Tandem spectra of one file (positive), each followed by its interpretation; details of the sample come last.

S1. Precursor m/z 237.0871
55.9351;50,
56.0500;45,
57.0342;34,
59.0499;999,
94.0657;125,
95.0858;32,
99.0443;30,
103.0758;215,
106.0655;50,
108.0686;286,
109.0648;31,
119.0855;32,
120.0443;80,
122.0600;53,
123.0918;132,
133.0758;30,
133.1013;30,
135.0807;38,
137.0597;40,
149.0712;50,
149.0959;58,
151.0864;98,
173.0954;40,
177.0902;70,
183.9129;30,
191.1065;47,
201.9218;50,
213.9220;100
Assigned ions: 151.0864 C8H11N2O+, 123.0918 C7H11N2+, 94.0657 C6H8N+, 59.0499 C3H7O+. C11H13N2O4+; most likely C11H12N2O4 as [M+H]+. No structure assigned. Elutes at 3.0 min.

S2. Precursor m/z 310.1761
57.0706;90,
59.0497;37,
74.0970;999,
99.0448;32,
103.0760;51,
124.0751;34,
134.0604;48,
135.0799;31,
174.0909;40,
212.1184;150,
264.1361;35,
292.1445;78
Peaks explained: 212.1184 C13H14N3+, 74.0970 C4H12N+. C15H24N3O4+; most likely C15H23N3O4 as [M+H]+. No structure assigned. Elutes at 3.0 min.

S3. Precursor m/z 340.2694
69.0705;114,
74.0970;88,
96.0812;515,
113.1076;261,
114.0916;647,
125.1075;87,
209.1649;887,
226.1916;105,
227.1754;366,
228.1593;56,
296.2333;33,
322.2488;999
Small ions: 114.0916 C6H12NO+, 113.1076 C6H13N2+, 96.0812 C6H10N+. Formula: undetermined. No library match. Elutes at 3.0 min.

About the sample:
Source given for the study: environmental samples
MS platform: Q Exactive HF
Preparation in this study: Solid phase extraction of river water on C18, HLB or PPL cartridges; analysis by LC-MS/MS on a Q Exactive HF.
Extract: HLB solid phase extraction
Material: river water dissolved organic matter
Dataset: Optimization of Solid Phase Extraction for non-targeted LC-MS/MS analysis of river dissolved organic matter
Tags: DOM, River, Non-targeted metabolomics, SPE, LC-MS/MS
